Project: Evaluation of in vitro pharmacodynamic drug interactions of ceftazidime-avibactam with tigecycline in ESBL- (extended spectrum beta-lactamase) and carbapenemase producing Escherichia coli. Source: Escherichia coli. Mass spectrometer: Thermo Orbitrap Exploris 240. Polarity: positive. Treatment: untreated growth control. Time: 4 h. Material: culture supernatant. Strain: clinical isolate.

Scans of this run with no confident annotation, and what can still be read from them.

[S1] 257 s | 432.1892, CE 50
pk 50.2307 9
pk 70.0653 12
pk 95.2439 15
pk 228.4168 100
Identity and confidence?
Ion formula probably C20H31KN3O5+. This ion alone may not settle the call. Much of the strong signal is not assigned to this ion.

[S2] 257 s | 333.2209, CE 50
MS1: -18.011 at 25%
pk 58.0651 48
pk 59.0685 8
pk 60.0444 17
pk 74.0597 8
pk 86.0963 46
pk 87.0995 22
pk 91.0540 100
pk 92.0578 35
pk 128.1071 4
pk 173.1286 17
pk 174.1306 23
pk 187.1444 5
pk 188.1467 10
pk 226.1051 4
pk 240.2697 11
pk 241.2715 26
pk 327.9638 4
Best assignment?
C15H30N3O5+; most likely C15H29N3O5 as [M+H]+. No structure assigned. Likely class: Carboxylic acids and derivatives. The selected precursor is its M+1 isotope peak. (p = 0.93)

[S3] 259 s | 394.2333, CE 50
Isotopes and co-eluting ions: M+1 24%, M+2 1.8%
pk 55.0542 6 = C4H7+
pk 72.0807 79 = C4H10N+
pk 86.0963 100 = C5H12N+
pk 136.0758 7 = C8H10NO+
pk 165.0547 5 = C9H9O3+
pk 182.0813 5 = C9H12NO3+
pk 185.1648 31 = C10H21N2O+
pk 213.1594 2
What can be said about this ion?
Tentatively Leu-Val-Tyr, CC(C)CC(N)C(=O)NC(C(=O)NC(Cc1ccc(O)cc1)C(=O)O)C(C)C or a related isomer (C20H31N3O5, [M+H]+). (p = 0.53).
Chance of each structure for C20H31N3O5 [M+H]+: Leu-Val-Tyr, CC(C)CC(N)C(=O)NC(C(=O)NC(Cc1ccc(O)cc1)C(=O)O)C(C)C: 41% | Ile-Val-Tyr, CCC(C)C(N)C(=O)NC(C(=O)NC(Cc1ccc(O)cc1)C(=O)O)C(C)C: 12% | other: 47%

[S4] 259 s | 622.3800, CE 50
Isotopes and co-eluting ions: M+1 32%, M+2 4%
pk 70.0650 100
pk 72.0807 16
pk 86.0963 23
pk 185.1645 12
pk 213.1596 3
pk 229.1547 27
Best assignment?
Fragments with one fitting formula: 86.0963 C5H12N+, 72.0807 C4H10N+, 70.0650 C4H8N+.

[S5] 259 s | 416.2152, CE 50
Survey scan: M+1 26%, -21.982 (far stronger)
pk 70.0651 100 = C4H8N+
pk 71.0684 20
pk 72.0809 30 = C4H10N+
pk 73.0842 11
pk 74.0600 10 = C3H8NO+
pk 150.0523 11 = C6H9NNaO2+
pk 171.1128 14 = C8H15N2O2+
pk 204.0630 45 = C9H11NNaO3+
pk 253.1518 67 = C11H22N2NaO3+
pk 416.2135 66 = precursor
Annotation?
C20H31N3NaO5+; most likely C20H31N3O5 as [M+Na]+. No structure assigned. Likely class: Polypeptides. (p = 0.88)

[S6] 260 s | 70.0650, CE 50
pk 41.0385 1 = C3H5+
pk 43.0542 1 = C3H7+
pk 68.0494 1
pk 70.0650 100 = precursor
Best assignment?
Composition C4H8N+; not identified further. May be an in-source fragment. (p = 0.99) The spectrum may be mixed.

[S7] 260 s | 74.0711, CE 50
pk 43.0290 5
pk 56.0494 6
pk 57.0447 100 = C2H5N2+
pk 74.0712 79 = precursor
Best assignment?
C2H8N3+; most likely C2H7N3 as [M+H]+. No structure assigned. Likely class: Organonitrogen compounds. (p = 0.99)

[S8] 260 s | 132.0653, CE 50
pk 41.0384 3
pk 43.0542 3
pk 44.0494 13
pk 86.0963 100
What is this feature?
Ion formula probably C5H10NO3+. Much of the strong signal is not assigned to this ion. The spectrum may be mixed.

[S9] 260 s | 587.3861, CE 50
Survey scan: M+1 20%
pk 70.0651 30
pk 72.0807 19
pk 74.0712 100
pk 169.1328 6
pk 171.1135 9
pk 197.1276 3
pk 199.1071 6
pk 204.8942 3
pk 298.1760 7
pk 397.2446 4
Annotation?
Fragments with one fitting formula: 74.0712 C2H8N3+, 72.0807 C4H10N+, 70.0651 C4H8N+.

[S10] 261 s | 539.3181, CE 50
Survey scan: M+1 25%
pk 70.0650 100 = C4H8N+
pk 86.0964 6 = C5H12N+
pk 127.0865 46 = C6H11N2O+
pk 155.0815 26 = C7H11N2O2+
pk 183.1488 4 = C10H19N2O+
pk 215.1391 14 = C10H19N2O3+
pk 250.1545 3
pk 272.1611 6
Identity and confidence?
Tentatively CCC(C)C(NC(=O)C1CCCN1C(=O)CN)C(=O)NCC(=O)N1CCCC1C(=O)NC(C(=O)O)C(C)C or a related isomer (C25H42N6O7, [M+H]+). Likely class: Polypeptides. (p = 0.52).
Chance of each structure for C25H42N6O7 [M+H]+: CCC(C)C(NC(=O)C1CCCN1C(=O)CN)C(=O)NCC(=O)N1CCCC1C(=O)NC(C(=O)O)C(C)C: 24% | CC(C)CC(NC(=O)C1CCCN1C(=O)CN)C(=O)NCC(=O)N1CCCC1C(=O)NC(C(=O)O)C(C)C (in silico): 5% | other: 71%

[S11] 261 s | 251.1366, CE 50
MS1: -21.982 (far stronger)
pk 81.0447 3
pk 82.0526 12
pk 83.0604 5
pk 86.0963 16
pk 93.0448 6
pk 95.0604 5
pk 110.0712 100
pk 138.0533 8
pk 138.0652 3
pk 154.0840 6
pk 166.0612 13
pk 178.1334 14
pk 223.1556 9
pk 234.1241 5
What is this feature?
Ion formula probably C11H20N2NaO3+. This ion alone may not settle the call.

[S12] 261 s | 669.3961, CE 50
pk 72.0807 72 = C4H10N+
pk 84.0809 37 = C5H10N+
pk 86.0965 64 = C5H12N+
pk 91.0542 56 = C7H7+
pk 120.0808 48 = C8H10N+
pk 178.8185 30
pk 185.1649 49 = C10H21N2O+
pk 259.1441 100 = C15H19N2O2+
pk 276.1692 82 = C13H20N6O+•
Identity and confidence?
Ion formula probably C35H53N6O7+. (p = 0.61)

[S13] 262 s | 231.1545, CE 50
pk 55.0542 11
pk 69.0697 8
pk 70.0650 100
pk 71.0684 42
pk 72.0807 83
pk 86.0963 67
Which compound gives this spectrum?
Fragments with one fitting formula: 55.0542 C4H7+. The spectrum may be mixed.

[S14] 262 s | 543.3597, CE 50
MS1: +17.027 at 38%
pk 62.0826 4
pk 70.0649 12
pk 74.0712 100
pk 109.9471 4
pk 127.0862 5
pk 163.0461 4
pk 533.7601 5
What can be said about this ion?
Fragments with one fitting formula: 74.0712 C2H8N3+, 70.0649 C4H8N+.

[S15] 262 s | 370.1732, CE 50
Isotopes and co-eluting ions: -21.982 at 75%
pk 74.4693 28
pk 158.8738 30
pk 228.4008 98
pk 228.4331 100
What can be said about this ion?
Ion formula probably C15H29KN3O5+. This ion alone may not settle the call. Much of the strong signal is not assigned to this ion.

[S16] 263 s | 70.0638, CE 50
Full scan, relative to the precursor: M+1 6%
pk 41.0385 1 = C3H5+
pk 43.0541 1 = C3H7+
pk 68.0493 1
pk 70.0650 100 = precursor
What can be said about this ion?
Ion formula probably C4H8N+. (p = 0.88)

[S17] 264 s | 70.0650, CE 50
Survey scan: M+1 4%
pk 41.0384 1 = C3H5+
pk 43.0541 1 = C3H7+
pk 68.0494 1
pk 70.0650 100 = precursor
What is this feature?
Composition C4H8N+; not identified further. May be an in-source fragment. (p = 0.99)

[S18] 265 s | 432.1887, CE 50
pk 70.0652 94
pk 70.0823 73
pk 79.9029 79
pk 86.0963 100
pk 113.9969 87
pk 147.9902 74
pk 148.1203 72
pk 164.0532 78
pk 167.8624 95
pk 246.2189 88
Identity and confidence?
Composition C20H31KN3O5+; not identified further. This ion alone may not settle the call.

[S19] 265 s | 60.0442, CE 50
pk 42.0338 4 = C2H4N+
pk 43.0178 48 = C2H3O+
pk 60.0443 100 = precursor
Annotation?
Composition C2H6NO+; not identified further. (p = 1.00)
